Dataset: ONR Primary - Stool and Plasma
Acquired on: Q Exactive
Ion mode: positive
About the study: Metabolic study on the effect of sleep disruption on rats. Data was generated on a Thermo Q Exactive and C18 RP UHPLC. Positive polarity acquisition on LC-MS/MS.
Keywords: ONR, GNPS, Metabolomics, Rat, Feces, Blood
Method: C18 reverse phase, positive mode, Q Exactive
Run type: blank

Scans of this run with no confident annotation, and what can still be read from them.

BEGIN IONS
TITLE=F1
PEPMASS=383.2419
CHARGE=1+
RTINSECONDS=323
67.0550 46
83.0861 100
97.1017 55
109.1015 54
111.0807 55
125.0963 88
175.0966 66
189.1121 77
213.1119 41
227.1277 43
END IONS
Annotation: Fragments with one fitting formula: 125.0963 C8H13O+, 111.0807 C7H11O+, 109.1015 C8H13+, 97.1017 C7H13+, 83.0861 C6H11+. Formula candidates: C21H35O6+ (79% of fragment height). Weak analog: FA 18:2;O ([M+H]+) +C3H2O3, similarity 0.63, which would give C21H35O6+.

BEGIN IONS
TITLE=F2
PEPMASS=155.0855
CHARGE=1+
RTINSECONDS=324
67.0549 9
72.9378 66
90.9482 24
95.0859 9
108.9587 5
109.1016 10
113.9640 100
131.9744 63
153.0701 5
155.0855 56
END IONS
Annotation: The ion is C12H11+. Possibly formed in the source. Much of the strong signal is not assigned to this ion.

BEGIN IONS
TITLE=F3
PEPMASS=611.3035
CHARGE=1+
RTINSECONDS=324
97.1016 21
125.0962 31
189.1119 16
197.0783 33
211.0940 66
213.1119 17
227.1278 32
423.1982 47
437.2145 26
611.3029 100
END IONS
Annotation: Ion formula probably C29H48NaO12+.

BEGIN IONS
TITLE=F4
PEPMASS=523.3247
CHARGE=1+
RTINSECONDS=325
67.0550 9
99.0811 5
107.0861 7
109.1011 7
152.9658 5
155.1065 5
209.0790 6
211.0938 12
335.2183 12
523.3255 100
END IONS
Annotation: C27H48NaO8+; most likely C27H48O8 as [M+Na]+. No structure assigned. A better scan would help confirm this.

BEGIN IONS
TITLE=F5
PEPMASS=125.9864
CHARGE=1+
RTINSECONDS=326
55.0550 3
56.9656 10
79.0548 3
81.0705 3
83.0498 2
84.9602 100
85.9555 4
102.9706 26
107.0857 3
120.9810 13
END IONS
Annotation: Probably not a sample metabolite as such: calcium adduct ion, CaC3H4NO2+.

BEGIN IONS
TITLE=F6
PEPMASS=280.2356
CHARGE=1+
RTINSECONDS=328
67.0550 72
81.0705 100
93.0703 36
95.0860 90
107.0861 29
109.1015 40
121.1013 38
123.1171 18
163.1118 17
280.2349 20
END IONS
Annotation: Ion formula probably C18H31O2+. The selected precursor is its M+1 isotope peak.

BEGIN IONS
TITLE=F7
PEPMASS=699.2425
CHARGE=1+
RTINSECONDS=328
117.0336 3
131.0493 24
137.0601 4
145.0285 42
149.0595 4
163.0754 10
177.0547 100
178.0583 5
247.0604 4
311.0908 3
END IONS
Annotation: Ion formula probably C39H39O12+.

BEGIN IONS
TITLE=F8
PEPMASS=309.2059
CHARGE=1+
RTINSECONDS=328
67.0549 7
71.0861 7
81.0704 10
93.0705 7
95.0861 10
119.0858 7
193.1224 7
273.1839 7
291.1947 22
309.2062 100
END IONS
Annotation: Losses from the precursor: H2O to 291.1947. The ion is C18H29O4+.

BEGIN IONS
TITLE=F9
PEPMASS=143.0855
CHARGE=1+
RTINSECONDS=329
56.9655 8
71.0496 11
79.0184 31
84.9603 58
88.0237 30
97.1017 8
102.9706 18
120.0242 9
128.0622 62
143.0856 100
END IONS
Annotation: The ion is C11H11+. Possibly formed in the source.

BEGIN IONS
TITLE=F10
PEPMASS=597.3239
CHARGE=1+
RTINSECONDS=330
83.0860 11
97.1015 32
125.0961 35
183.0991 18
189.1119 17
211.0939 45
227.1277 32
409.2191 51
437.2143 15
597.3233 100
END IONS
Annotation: Ion formula probably C29H50NaO11+.

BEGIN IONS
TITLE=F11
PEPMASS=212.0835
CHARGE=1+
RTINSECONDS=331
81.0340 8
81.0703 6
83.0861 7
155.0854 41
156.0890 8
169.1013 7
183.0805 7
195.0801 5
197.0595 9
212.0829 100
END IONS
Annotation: Fragments with one fitting formula: 155.0854 C12H11+, 83.0861 C6H11+, 81.0703 C6H9+, 81.0340 C5H5O+.

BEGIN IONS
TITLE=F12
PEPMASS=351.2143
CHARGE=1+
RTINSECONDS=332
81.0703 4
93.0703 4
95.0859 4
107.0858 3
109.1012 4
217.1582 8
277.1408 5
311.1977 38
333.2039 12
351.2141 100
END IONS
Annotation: Losses from the precursor: H2O to 333.2039. Ion formula probably C18H32NaO5+. This spectrum alone may not be enough to confirm it.

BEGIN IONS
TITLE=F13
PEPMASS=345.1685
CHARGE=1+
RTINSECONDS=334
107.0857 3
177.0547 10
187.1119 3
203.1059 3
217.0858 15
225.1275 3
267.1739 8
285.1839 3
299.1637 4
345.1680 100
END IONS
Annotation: Losses from the precursor: CH2O2 to 299.1637. Fragments with one fitting formula: 107.0857 C8H11+.

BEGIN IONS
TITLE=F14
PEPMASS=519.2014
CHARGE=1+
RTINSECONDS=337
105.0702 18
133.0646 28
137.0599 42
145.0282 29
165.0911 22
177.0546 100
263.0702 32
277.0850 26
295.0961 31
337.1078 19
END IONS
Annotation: Ion formula probably C30H31O8+.

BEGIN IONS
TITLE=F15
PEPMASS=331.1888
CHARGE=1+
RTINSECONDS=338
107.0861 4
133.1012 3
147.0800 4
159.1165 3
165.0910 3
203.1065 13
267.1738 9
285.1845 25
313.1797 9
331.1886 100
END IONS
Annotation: Losses from the precursor: H2O to 313.1797, CH2O2 to 285.1845, CH2O2 + H2O to 267.1738. Fragments with one fitting formula: 133.1012 C10H13+, 107.0861 C8H11+.

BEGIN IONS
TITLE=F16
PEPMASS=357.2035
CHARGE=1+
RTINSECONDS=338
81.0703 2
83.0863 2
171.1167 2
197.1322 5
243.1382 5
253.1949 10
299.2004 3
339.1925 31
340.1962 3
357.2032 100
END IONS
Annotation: Losses from the precursor: H2O to 339.1925. C20H30NaO4+; most likely C20H30O4 as [M+Na]+. No structure assigned.

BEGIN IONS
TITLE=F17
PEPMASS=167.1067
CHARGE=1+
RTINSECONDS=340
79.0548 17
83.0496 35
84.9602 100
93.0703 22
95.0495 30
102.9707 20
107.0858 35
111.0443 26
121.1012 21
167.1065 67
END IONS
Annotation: Losses from the precursor: CH2O2 to 121.1012, C4H8 to 111.0443, C2H4O2 to 107.0858. C10H15O2+; most likely C10H14O2 as [M+H]+. No structure assigned.

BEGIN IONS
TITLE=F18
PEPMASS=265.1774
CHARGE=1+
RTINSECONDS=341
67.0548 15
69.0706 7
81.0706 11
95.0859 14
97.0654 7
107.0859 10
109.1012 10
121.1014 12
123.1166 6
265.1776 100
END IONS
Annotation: Ion formula probably C12H21N6O+. Another ion of the same compound would help confirm this.

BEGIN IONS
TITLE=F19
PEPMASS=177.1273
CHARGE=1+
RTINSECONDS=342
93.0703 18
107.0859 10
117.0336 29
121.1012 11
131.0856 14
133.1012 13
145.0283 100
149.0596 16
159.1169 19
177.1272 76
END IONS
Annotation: Losses from the precursor: H2O to 159.1169, C2H6O to 131.0856. The ion is C12H17O+.

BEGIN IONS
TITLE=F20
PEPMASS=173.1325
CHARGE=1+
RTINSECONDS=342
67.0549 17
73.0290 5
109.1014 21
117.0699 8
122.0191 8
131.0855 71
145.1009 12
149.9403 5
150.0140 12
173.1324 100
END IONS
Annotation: Losses from the precursor: C2H4 to 145.1009, C3H6 to 131.0855, C4H8 to 117.0699. The ion is C13H17+. A better scan would help confirm this.
Ranked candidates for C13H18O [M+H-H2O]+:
1,4,4-trimethyl-2,3-dihydronaphthalen-1-ol, CC1(C)CCC(C)(O)c2ccccc21: 7%
2-(5,6,7,8-tetrahydronaphthalen-2-yl)propan-2-ol, CC(C)(O)c1ccc2c(c1)CCCC2: 4%
2-(5,6,7,8-tetrahydronaphthalen-1-yl)propan-2-ol, CC(C)(O)c1cccc2c1CCCC2: 3%
not listed: 86%

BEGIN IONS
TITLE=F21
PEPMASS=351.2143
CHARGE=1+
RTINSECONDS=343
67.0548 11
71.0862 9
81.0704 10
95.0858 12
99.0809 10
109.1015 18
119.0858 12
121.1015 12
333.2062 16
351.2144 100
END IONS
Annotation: Ion formula probably C18H32NaO5+. This spectrum alone may not be enough to confirm it.

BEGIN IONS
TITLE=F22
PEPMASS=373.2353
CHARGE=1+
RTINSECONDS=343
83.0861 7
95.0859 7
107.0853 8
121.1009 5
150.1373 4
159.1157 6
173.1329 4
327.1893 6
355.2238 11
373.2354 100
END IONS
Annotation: Ion formula probably C21H34NaO4+.

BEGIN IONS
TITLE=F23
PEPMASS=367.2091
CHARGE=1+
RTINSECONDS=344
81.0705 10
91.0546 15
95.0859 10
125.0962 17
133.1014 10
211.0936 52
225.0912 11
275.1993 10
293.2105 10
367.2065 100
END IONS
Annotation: Losses from the precursor: C2H2O3 to 293.2105. Fragments with one fitting formula: 133.1014 C10H13+, 125.0962 C8H13O+, 95.0859 C7H11+, 91.0546 C7H7+, 81.0705 C6H9+. Commonly read as 91.0546 (benzyl or tropylium), though other structures fit.

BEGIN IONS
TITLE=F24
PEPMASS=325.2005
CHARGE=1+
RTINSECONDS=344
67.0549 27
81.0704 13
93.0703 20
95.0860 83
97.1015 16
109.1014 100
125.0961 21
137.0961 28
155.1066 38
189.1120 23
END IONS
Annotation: Ion formula probably C18H29O5+.

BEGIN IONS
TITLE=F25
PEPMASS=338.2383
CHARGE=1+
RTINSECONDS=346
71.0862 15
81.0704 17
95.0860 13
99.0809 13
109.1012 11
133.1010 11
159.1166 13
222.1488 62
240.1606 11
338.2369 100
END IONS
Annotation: Ion formula probably C18H34NaO4+. The selected precursor is its M+1 isotope peak.

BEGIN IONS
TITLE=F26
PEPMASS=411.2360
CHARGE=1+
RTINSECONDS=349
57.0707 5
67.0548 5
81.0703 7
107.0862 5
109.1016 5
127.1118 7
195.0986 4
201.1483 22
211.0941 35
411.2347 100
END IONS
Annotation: Ion formula probably C20H36NaO7+.

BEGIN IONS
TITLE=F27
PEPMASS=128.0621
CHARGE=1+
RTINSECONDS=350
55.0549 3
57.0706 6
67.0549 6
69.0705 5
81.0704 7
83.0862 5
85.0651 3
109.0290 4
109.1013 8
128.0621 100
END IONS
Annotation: Not annotated.

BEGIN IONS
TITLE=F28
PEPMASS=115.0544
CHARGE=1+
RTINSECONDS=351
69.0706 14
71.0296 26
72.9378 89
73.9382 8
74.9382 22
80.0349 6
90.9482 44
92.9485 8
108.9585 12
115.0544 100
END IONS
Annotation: Ion formula probably C9H7+. Possibly formed in the source. Much of the strong signal is not assigned to this ion.

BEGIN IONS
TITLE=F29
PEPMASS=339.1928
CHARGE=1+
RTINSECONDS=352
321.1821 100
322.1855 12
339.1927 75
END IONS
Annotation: Losses from the precursor: H2O to 321.1821. Ion formula probably C20H28NaO3+.

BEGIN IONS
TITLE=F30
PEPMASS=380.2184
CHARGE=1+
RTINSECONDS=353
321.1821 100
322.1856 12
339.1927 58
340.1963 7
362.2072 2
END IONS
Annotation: Formula candidates: C19H30N3O5+ (73% of fragment height). The first would be C19H29N3O5 as [M+H]+.

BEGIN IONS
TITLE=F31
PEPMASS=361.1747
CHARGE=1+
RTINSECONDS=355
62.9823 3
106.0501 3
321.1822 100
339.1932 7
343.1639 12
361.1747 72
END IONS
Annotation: Losses from the precursor: H2O to 343.1639. Formula candidates: C19H25N2O5+ (54% of fragment height).

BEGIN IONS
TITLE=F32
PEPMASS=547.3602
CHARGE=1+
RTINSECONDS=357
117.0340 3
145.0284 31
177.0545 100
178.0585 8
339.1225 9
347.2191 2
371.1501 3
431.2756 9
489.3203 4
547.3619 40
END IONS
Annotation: Ion formula probably C30H52NaO7+. A better scan would help confirm this.

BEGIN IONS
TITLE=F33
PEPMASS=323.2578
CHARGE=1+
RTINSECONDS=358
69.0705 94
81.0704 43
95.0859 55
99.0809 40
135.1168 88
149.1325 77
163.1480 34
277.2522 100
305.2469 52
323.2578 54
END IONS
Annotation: Losses from the precursor: H2O to 305.2469, CH2O2 to 277.2522. C20H35O3+; most likely C20H34O3 as [M+H]+. No structure assigned. Class: Prenol lipids.
Ranked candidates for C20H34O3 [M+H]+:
Imbricatolic Acid, C=C1CCC2C(C)(C(=O)O)CCCC2(C)C1CCC(C)CCO: 13%
not listed: 87%

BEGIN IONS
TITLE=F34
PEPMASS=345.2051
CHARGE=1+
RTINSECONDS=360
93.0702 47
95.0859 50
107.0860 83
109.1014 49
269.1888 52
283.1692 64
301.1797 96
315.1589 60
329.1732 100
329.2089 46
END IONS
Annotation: Fragments with one fitting formula: 109.1014 C8H13+, 107.0860 C8H11+, 95.0859 C7H11+, 93.0702 C7H9+.
